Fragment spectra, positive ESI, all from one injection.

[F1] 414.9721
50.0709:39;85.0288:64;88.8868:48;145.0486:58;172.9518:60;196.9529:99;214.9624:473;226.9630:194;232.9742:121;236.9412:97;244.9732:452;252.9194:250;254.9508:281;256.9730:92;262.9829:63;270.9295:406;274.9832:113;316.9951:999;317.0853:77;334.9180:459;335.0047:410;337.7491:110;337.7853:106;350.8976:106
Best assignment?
Likely inorganic or metal-containing ion. (p = 0.80). It comes off at 1.9 min.

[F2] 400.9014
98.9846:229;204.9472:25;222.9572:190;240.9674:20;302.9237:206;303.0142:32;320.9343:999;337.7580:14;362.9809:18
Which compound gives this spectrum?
Likely inorganic or metal-containing ion. (p = 0.80). It comes off at 1.9 min.

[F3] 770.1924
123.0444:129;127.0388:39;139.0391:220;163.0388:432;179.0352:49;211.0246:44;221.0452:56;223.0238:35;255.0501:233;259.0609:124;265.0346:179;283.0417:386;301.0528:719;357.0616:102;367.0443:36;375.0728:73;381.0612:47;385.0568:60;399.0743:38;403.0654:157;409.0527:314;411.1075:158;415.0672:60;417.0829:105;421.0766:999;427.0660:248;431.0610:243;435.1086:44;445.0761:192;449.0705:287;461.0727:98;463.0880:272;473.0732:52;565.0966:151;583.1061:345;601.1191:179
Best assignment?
Tentative composition C36H36NO18+. (p = 0.80). It comes off at 1.9 min.
Peak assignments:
- 123.0444 = C7H7O2+
- 139.0391 = C7H7O3+
- 163.0388 = C9H7O3+
- 211.0246 = C9H7O6+
- 221.0452 = C11H9O5+
- 255.0501 = C11H11O7+
- 259.0609 = C14H11O5+
- 265.0346 = C12H9O7+
- 357.0616 = C18H13O8+
- 375.0728 = C18H15O9+
- 381.0612 = C20H13O8+
- 385.0568 = C19H13O9+
- 403.0654 = C19H15O10+
- 411.1075 = C22H19O8+
- 415.0672 = C20H15O10+
- 417.0829 = C20H17O10+
- 421.0766 = C19H17O11+
- 427.0660 = C21H15O10+
- 431.0610 = C20H15O11+
- 435.1086 = C24H19O8+
- 445.0761 = C21H17O11+
- 449.0705 = C20H17O12+
- 461.0727 = C21H17O12+
- 463.0880 = C21H19O12+
- 473.0732 = C22H17O12+
- 565.0966 = C28H21O13+
- 601.1191 = C28H25O15+

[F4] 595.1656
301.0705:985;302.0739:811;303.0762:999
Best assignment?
Composition C27H31O15+; not identified further. (p = 0.99). It comes off at 2.0 min.
Peak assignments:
- 301.0705 = C16H13O6+

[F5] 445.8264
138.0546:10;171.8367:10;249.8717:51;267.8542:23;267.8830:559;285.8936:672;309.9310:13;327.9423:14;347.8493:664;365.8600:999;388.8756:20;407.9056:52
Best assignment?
Likely inorganic or metal-containing ion. (p = 0.80). It comes off at 2.0 min.

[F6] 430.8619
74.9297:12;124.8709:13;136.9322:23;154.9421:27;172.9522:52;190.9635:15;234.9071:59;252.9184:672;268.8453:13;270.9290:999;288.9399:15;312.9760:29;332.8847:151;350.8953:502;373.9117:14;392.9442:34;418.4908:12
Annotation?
Likely inorganic or metal-containing ion. (p = 0.80). It comes off at 2.0 min.

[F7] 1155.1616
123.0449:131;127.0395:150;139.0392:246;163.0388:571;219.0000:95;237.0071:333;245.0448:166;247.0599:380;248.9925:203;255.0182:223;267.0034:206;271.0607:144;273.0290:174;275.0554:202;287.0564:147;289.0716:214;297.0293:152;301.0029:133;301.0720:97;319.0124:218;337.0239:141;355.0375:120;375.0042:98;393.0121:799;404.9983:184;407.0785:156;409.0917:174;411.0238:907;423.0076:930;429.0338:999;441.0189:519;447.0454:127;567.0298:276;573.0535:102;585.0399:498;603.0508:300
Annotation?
Fragments with one fitting formula: 139.0392 C7H7O3+, 127.0395 C6H7O3+, 123.0449 C7H7O2+. No formula scored well. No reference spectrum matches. It comes off at 3.1 min.

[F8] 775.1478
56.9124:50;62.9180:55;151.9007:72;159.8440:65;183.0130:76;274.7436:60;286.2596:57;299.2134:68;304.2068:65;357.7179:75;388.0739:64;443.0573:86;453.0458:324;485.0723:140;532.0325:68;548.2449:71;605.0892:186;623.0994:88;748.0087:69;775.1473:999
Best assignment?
C36H32NaO18+; most likely C36H32O18 as [M+Na]+. No structure assigned. This ion alone may not settle the call. (p = 0.75). It comes off at 3.2 min.
Peak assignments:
- 183.0130 = C4H7O8+
- 443.0573 = C19H16NaO11+
- 453.0458 = C22H13O11+
- 485.0723 = C23H17O12+
- 605.0892 = C28H22NaO14+
- 623.0994 = C28H24NaO15+
- 775.1473 = C36H32NaO18+ precursor

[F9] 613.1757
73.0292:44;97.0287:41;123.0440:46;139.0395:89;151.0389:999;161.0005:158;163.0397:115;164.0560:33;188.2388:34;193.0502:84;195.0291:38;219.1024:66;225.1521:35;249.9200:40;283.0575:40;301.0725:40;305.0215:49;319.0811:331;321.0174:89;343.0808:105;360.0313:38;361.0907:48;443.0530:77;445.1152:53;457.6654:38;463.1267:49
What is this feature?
C27H33O16+; most likely C27H32O16 as [M+H]+. No structure assigned. (p = 0.79). It comes off at 3.7 min.
Peak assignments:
- 73.0292 = C3H5O2+
- 97.0287 = C5H5O2+
- 123.0440 = C7H7O2+
- 139.0395 = C7H7O3+
- 151.0389 = C8H7O3+
- 163.0397 = C9H7O3+
- 193.0502 = C10H9O4+
- 219.1024 = C13H15O3+
- 301.0725 = C16H13O6+
- 319.0811 = C16H15O7+
- 343.0808 = C18H15O7+
- 361.0907 = C18H17O8+
- 445.1152 = C22H21O10+

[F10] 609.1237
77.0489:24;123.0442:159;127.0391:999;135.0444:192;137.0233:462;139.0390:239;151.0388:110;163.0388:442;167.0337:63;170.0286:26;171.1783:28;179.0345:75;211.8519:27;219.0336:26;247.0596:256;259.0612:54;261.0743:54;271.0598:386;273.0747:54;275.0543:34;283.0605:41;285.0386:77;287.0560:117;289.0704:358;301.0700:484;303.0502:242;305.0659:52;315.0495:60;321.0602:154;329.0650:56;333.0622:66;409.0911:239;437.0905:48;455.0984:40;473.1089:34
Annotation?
C30H25O14+; most likely C30H24O14 as [M+H]+. No structure assigned. Class: Flavonoids. (p = 0.86). It comes off at 3.7 min.
Peak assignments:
- 123.0442 = C7H7O2+
- 127.0391 = C6H7O3+
- 135.0444 = C8H7O2+
- 137.0233 = C7H5O3+
- 139.0390 = C7H7O3+
- 151.0388 = C8H7O3+
- 163.0388 = C9H7O3+
- 167.0337 = C8H7O4+
- 179.0345 = C9H7O4+
- 247.0596 = C13H11O5+
- 259.0612 = C14H11O5+
- 271.0598 = C15H11O5+
- 283.0605 = C16H11O5+
- 285.0386 = C15H9O6+
- 287.0560 = C15H11O6+
- 289.0704 = C15H13O6+
- 301.0700 = C16H13O6+
- 303.0502 = C15H11O7+
- 305.0659 = C15H13O7+
- 315.0495 = C16H11O7+
- 321.0602 = C15H13O8+
- 329.0650 = C17H13O7+
- 333.0622 = C16H13O8+
- 409.0911 = C22H17O8+

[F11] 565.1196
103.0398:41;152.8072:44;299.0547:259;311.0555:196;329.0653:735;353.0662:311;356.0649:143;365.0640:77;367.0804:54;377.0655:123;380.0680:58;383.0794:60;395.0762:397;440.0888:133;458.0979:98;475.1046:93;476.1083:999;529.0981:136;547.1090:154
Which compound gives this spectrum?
Losses from the precursor: H2O to 547.1090, 2 H2O to 529.0981. No formula scored well. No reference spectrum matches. It comes off at 4.3 min.

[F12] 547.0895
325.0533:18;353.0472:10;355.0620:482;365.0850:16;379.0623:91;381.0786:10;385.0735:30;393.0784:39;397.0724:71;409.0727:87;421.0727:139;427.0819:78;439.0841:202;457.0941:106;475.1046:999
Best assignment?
Candidate ion formulas, none certain: C16H23N2O19+, score 0.67. Top candidate: [M+H]+ of C16H22N2O19. Assuming C16H23N2O19+: fragments: 475.1046 C14H23N2O16+, 457.0941 C14H21N2O15+, 439.0841 C14H19N2O14+, 427.0819 C13H19N2O14+, 421.0727 C14H17N2O13+, 409.0727 C13H17N2O13+, 397.0724 C12H17N2O13+, 379.0623 C12H15N2O12+, 355.0620 C10H15N2O12+. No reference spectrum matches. It comes off at 4.4 min.

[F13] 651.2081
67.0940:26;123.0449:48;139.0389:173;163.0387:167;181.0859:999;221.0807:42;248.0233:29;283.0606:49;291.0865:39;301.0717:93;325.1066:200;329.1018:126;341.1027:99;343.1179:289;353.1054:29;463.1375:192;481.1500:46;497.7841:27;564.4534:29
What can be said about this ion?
Tentative composition C34H35O13+. This ion alone may not settle the call. (p = 0.86). It comes off at 4.7 min.
Peak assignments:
- 123.0449 = C7H7O2+
- 139.0389 = C7H7O3+
- 163.0387 = C9H7O3+
- 181.0859 = C10H13O3+
- 221.0807 = C12H13O4+
- 283.0606 = C16H11O5+
- 301.0717 = C16H13O6+
- 325.1066 = C19H17O5+
- 329.1018 = C18H17O6+
- 341.1027 = C19H17O6+
- 343.1179 = C19H19O6+
- 463.1375 = C26H23O8+
- 481.1500 = C26H25O9+

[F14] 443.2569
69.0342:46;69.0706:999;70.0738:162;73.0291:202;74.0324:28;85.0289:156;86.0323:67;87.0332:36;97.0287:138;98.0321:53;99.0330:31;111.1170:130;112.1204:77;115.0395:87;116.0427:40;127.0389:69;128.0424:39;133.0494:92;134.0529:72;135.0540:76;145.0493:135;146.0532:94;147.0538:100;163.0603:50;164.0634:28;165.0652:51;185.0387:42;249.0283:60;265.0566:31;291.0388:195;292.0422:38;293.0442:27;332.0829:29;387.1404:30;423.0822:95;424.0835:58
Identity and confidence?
Fragments with one fitting formula: 115.0395 C5H7O3+, 111.1170 C8H15+, 97.0287 C5H5O2+, 85.0289 C4H5O2+, 73.0291 C3H5O2+, 69.0706 C5H9+. No formula scored well. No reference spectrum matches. It comes off at 5.1 min.

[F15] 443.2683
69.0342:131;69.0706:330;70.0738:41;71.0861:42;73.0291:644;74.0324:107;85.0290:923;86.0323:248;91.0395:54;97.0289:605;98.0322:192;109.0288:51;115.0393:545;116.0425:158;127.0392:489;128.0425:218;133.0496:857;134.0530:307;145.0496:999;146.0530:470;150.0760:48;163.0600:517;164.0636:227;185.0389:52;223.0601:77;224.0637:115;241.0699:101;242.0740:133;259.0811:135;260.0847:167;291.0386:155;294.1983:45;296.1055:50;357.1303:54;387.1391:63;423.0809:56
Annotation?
Likely CCCCCCCCOC1OC(COC2OCC(O)C(O)C2O)C(O)C(O)C1O or a close isomer (C19H36O10, [M+NH4]+). What was isolated is the M+1 isotope of that ion. (p = 0.85). It comes off at 5.1 min.

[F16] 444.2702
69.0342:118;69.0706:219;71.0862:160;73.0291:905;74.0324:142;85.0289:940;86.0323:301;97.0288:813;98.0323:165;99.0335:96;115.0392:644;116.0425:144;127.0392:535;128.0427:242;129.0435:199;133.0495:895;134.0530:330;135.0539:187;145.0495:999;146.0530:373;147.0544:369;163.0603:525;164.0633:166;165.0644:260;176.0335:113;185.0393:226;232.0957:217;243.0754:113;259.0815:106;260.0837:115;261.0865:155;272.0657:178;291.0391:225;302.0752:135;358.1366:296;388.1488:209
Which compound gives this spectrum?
Composition C21H38N3O7+; not identified further. This scan alone may not settle the call. (p = 0.96). It comes off at 5.2 min.
Peak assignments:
- 69.0342 = C4H5O+
- 69.0706 = C5H9+
- 71.0862 = C5H11+
- 73.0291 = C3H5O2+
- 85.0289 = C4H5O2+
- 97.0288 = C5H5O2+
- 115.0392 = C5H7O3+
- 127.0392 = C6H7O3+
- 133.0495 = C5H9O4+
- 145.0495 = C6H9O4+
- 163.0603 = C6H11O5+
- 176.0335 = C9H6NO3+
- 259.0815 = C11H15O7+

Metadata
Organism: Begonia
Instrument: Orbitrap Fusion
Sample metadata: setting: botanical garden, adult live plants; material: leaf
Dataset: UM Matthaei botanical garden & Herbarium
Tags: Plant peptides
MassIVE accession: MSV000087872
